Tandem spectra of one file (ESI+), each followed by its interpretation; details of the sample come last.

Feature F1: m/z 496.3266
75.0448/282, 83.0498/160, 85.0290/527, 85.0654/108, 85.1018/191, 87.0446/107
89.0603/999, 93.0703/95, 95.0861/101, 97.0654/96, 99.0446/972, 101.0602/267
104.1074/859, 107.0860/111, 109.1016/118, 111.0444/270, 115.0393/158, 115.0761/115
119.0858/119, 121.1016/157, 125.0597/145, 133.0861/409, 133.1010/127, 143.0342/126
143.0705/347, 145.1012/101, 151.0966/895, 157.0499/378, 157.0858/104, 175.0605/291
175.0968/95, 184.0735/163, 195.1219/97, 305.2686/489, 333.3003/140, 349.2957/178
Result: Ion formula probably C27H46NO7+. Confidence 0.81. It comes off at 644 s.
Ranked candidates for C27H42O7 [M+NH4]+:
- 9% CC(=O)OC1C2COC(CCCCC(C)C3CC=C(C)C4CCC(C)=CC43)OC(O2)C(O)C1O
- 5% CC(=O)OC1C(O)C2COC(CCCCC(C)C3CC=C(C)C4CCC(C)=CC43)OC(O2)C1O
- 3% C=CC1CCC2C3CC=C4CC(O)CC(OC5OC(CO)C(O)C(O)C5O)C4(C)C3CCC12C
- 83% something else

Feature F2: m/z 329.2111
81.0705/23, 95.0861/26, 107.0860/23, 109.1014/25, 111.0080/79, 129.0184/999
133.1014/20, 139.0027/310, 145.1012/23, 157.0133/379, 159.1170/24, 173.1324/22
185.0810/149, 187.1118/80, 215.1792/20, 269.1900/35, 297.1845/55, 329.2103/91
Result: Composition C21H29O3+; not identified further. A better scan would help confirm this. Some main peaks are unassigned, so the spectrum may be mixed. It comes off at 645 s.

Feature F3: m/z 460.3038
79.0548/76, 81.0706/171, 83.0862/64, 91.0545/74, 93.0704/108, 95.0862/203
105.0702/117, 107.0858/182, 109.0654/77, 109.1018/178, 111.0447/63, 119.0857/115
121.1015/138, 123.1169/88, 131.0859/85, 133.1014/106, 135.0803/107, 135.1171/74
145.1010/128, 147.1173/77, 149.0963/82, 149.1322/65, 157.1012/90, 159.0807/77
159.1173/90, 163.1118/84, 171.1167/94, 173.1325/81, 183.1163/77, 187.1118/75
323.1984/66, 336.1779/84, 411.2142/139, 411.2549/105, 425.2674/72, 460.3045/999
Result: Neutral losses: H2O + NH3 to 425.2674. Ion formula probably C25H43NNaO5+. This ion alone may not settle the call. Confidence 0.78. It comes off at 647 s.

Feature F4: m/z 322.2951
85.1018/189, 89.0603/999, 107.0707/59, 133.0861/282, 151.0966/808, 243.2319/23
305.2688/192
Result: Neutral losses: NH3 to 305.2688. [M+NH4]+ of C17H36O4; a weak lead is 2-[2-(2-undecoxyethoxy)ethoxy]ethanol, CCCCCCCCCCCOCCOCCOCCO or something close to it. Class: Organooxygen compounds. Confidence 0.69. It comes off at 647 s.
Ranked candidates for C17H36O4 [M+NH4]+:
- 69% 2-[2-(2-undecoxyethoxy)ethoxy]ethanol, CCCCCCCCCCCOCCOCCOCCO
- 7% 2-[2-[2-(9-methyldecoxy)ethoxy]ethoxy]ethanol, CC(C)CCCCCCCCOCCOCCOCCO
- 24% something else

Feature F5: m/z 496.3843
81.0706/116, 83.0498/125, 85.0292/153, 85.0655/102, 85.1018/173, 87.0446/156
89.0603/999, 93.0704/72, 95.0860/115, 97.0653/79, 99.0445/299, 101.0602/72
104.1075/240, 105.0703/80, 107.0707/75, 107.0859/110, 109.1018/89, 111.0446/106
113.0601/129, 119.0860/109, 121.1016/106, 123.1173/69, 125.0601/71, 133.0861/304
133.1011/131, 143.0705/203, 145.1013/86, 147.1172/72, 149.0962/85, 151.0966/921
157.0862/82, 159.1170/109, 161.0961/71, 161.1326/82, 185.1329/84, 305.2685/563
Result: Ion formula probably C25H54NO8+. Confidence 0.82. It comes off at 650 s.

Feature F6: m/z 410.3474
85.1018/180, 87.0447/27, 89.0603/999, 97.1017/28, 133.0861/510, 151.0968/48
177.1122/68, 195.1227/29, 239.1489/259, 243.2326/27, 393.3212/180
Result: Neutral losses: NH3 to 393.3212. [M+NH4]+ of C21H44O6; a weak lead is 2-[2-[2-[2-(2-undecoxyethoxy)ethoxy]ethoxy]ethoxy]ethanol, CCCCCCCCCCCOCCOCCOCCOCCOCCO or something close to it. Class: Organooxygen compounds. Confidence 0.66. It comes off at 650 s.
Ranked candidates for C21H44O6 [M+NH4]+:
- 66% 2-[2-[2-[2-(2-undecoxyethoxy)ethoxy]ethoxy]ethoxy]ethanol, CCCCCCCCCCCOCCOCCOCCOCCOCCO
- 5% CC(C)CCCCCCCCOCCOCCOCCOCCOCCO
- 29% something else

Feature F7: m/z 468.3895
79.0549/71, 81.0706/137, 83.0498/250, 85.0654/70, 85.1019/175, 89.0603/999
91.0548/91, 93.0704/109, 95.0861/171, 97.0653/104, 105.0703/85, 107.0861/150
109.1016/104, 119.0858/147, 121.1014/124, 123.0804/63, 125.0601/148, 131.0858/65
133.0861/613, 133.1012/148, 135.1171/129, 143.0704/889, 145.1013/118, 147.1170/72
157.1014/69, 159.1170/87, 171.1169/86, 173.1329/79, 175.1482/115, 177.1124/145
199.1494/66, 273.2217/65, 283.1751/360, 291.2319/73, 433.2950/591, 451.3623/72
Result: [M+NH4]+ of C24H50O7; a weak lead is Hexaethylene glycol monododecyl ether, CCCCCCCCCCCCOCCOCCOCCOCCOCCOCCO or something close to it. Confidence 0.51. It comes off at 649 s.
Ranked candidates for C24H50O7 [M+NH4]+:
- 22% Hexaethylene glycol monododecyl ether, CCCCCCCCCCCCOCCOCCOCCOCCOCCOCCO
- 78% something else

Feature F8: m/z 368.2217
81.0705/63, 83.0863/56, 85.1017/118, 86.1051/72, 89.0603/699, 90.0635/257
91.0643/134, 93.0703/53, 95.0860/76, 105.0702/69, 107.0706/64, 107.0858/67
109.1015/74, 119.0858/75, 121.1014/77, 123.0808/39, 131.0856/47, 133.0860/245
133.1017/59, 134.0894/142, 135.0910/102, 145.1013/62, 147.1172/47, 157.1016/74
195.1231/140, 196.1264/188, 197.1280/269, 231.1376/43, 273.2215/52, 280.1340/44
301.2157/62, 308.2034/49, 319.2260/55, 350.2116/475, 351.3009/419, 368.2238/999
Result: Neutral losses: H2O to 350.2116. Composition C23H30NO3+; not identified further. A better scan would help confirm this. Confidence 0.95. It comes off at 644 s.

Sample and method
Source given for the study: environmental samples
Acquired on: Q Exactive
Study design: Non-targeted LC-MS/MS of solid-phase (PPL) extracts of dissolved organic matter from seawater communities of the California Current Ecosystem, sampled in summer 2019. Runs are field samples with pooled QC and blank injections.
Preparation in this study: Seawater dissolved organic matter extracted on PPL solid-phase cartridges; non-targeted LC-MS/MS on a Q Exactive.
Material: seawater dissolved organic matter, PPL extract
Extract: PPL solid-phase extraction
Setting: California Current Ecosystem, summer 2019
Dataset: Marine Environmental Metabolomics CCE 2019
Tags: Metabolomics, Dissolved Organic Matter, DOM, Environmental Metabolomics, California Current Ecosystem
